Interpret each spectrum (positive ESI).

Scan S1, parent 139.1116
55.018 (3) C3H3O+ (C6H12 lost) | 55.055 (16) C4H7+ (C5H8O lost) | 56.942 (3) | 56.965 (68) | 57.034 (3) | 67.054 (7) C5H7+ (C4H8O lost) | 69.034 (4) C4H5O+ (C5H10 lost) | 69.070 (40) C5H9+ (C4H6O lost) | 72.937 (6) | 79.054 (14) C6H7+ (C3H8O lost) | 81.070 (18) C6H9+ (C3H6O lost) | 83.049 (12) C5H7O+ (C4H8 lost) | 90.948 (3) | 91.054 (2) | 93.070 (31) C7H9+ (C2H6O lost) | 95.049 (2) | 95.085 (31) C7H11+ (C2H4O lost) | 97.065 (12) C6H9O+ (C3H6 lost) | 97.101 (9) C7H13+ (C2H2O lost) | 97.991 (3) | 108.959 (2) | 111.117 (3) C8H15+ (CO lost) | 113.964 (7) | 116.972 (5) | 121.028 (8) | 121.065 (3) | 121.101 (29) C9H13+ (H2O lost) | 131.974 (4) | 139.112 (100) C9H15O+ precursor
Result: Ion formula C9H15O+; adduct and structure open. Possibly formed in the source. tR 11.8 min.

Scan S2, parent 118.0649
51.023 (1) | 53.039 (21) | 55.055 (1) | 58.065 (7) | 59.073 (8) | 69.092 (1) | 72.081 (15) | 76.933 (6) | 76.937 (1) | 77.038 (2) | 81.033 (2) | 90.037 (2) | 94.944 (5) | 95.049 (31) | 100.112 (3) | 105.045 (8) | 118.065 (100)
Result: Ion formula C8H8N+; adduct and structure open. tR 11.9 min.

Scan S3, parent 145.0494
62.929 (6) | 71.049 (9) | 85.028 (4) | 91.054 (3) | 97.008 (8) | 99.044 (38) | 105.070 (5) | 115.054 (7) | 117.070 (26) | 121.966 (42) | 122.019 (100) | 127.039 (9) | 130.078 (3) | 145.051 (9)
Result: Ion formula C6H9O4+; adduct and structure open. Some main peaks are unassigned, so the spectrum may be mixed. tR 11.9 min.

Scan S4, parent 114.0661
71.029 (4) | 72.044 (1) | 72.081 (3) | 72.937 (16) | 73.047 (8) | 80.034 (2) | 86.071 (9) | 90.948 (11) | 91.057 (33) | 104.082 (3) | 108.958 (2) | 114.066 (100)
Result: Tentative composition C4H8N3O+. This spectrum alone may not be enough to confirm it. tR 11.9 min.

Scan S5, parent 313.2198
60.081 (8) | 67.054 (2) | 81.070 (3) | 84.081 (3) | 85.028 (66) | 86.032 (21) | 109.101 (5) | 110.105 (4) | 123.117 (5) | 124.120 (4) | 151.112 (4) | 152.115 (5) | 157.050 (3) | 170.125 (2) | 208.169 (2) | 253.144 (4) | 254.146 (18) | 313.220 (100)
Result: Mass differences fit C3H9N to 254.146. Fragments with one fitting formula: 151.112 C10H15O+, 123.117 C9H15+, 109.101 C8H13+, 85.028 C4H5O2+, 60.081 C3H10N+. No formula scored well. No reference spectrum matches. tR 11.9 min.

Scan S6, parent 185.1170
56.991 (15) | 57.033 (20) C3H5O+ | 67.054 (28) C5H7+ | 69.070 (57) C5H9+ | 81.070 (31) C6H9+ | 83.049 (20) C5H7O+ | 87.008 (19) C3H3O3+ (C7H14 lost) | 92.079 (23) | 93.070 (41) C7H9+ (C3H8O3 lost) | 96.060 (17) | 97.065 (40) C6H9O+ (C4H8O2 lost) | 97.101 (24) C7H13+ (C3H4O3 lost) | 100.038 (17) | 121.101 (58) C9H13+ (CH2O2 + H2O lost) | 125.107 (21) | 126.091 (37) | 129.069 (40) | 132.884 (19) | 139.112 (65) C9H15O+ (CH2O2 lost) | 143.085 (32) | 153.071 (21) | 154.077 (27) | 167.106 (27) C10H15O2+ (H2O lost) | 170.072 (100)
Result: Ion formula C10H17O3+; adduct and structure open. tR 12.0 min.

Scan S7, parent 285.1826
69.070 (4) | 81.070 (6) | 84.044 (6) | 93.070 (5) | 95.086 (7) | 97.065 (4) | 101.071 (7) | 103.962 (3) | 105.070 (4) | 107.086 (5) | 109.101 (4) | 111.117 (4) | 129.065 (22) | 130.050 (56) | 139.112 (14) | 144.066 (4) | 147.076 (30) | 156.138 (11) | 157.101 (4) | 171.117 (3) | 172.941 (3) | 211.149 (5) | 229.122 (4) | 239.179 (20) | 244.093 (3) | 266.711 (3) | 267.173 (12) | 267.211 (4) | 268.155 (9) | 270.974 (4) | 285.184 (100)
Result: Mass differences fit NH3 to 268.155, H2O to 267.173. Fragments with one fitting formula: 156.138 C9H18NO+, 144.066 C6H10NO3+, 139.112 C9H15O+, 130.050 C5H8NO3+, 109.101 C8H13+, 107.086 C8H11+, 105.070 C8H9+, 101.071 C4H9N2O+, 97.065 C6H9O+, 95.086 C7H11+, 93.070 C7H9+, 84.044 C4H6NO+, 81.070 C6H9+, 69.070 C5H9+. No formula scored well. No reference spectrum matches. tR 12.0 min.

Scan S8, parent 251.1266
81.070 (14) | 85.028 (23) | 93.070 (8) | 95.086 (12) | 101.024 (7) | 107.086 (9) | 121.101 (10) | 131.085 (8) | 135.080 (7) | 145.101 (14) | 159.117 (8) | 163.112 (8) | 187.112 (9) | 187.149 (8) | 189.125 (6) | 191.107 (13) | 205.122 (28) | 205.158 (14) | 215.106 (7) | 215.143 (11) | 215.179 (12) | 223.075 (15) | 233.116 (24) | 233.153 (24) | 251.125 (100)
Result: Mass differences fit H2O to 233.116, 2 H2O to 215.106, CH2O2 to 205.122, CH2O2 + H2O to 187.112. Fragments with one fitting formula: 159.117 C12H15+, 145.101 C11H13+, 135.080 C9H11O+, 131.085 C10H11+, 121.101 C9H13+, 107.086 C8H11+, 95.086 C7H11+, 93.070 C7H9+, 85.028 C4H5O2+, 81.070 C6H9+. No formula scored well. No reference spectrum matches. tR 12.0 min.

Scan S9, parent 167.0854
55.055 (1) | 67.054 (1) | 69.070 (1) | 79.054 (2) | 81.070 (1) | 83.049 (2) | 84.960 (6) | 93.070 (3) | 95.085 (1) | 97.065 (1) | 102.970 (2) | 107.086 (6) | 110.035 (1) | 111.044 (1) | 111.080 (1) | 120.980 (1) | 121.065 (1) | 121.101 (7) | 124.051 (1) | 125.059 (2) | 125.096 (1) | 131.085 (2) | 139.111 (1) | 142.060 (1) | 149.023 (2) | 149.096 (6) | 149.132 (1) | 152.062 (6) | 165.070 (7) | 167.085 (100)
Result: Tentative composition C13H11+. tR 12.0 min.

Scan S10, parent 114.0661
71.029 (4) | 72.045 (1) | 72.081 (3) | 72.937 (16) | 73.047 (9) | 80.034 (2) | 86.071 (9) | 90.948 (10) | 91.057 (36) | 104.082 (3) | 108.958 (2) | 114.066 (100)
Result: Tentative composition C4H8N3O+. This spectrum alone may not be enough to confirm it. tR 12.0 min.

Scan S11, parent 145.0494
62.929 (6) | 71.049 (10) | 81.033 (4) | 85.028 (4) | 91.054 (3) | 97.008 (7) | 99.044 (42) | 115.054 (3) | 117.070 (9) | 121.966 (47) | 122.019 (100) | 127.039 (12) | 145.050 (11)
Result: Ion formula C6H9O4+; adduct and structure open. Some main peaks are unassigned, so the spectrum may be mixed. tR 12.1 min.

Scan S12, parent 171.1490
55.054 (2) C4H7+ | 72.044 (27) C3H6NO+ (C6H13N lost) | 83.085 (7) C6H11+ (C3H8N2O lost) | 89.071 (51) C3H9N2O+ (C6H10 lost) | 115.054 (5) | 128.062 (30) | 141.071 (2) | 143.086 (20) | 145.065 (2) | 171.149 (100) C9H19N2O+ precursor
Result: [M+H]+ of C9H18N2O; a weak lead is 3-Cyclohexyl-1,1-dimethylurea, CN(C)C(=O)NC1CCCCC1 or something close to it. tR 12.1 min.
Candidates for C9H18N2O [M+H]+, with the chance of each: 3-Cyclohexyl-1,1-dimethylurea, CN(C)C(=O)NC1CCCCC1 (0.31) | other (0.69)

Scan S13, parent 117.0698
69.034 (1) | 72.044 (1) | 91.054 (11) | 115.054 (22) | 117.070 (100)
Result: Ion formula C9H9+; adduct and structure open. tR 12.1 min.

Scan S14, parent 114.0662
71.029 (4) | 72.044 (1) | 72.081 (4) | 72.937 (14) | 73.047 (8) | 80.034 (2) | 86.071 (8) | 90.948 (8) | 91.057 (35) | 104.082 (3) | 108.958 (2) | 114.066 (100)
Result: Tentative composition C4H8N3O+. This spectrum alone may not be enough to confirm it. tR 12.1 min.

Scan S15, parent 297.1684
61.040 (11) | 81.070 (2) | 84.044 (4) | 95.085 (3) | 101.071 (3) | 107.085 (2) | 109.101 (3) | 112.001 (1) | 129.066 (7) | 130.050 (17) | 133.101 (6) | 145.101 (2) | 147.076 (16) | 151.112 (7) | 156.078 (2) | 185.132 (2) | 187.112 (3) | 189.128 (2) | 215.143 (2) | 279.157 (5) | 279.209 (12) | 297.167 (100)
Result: Mass differences fit H2O to 279.157, C6H10O4 to 151.112. Fragments with one fitting formula: 151.112 C10H15O+, 147.076 C5H11N2O3+, 145.101 C11H13+, 133.101 C10H13+, 109.101 C8H13+, 107.085 C8H11+, 101.071 C4H9N2O+, 95.085 C7H11+, 84.044 C4H6NO+, 81.070 C6H9+. No formula scored well. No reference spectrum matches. tR 12.2 min.

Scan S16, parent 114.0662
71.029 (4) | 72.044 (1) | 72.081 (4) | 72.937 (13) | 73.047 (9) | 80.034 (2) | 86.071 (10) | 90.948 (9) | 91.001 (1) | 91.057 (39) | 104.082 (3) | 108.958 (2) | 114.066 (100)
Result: Tentative composition C4H8N3O+. This spectrum alone may not be enough to confirm it. tR 12.2 min.

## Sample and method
Organism: Homo sapiens
Preparation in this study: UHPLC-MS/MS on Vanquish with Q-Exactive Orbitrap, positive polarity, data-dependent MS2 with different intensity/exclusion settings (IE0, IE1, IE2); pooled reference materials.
Sample: treatment: smokers; method: LC-MS/MS positive, data-dependent MS2 setting IE0; material: urine
Study: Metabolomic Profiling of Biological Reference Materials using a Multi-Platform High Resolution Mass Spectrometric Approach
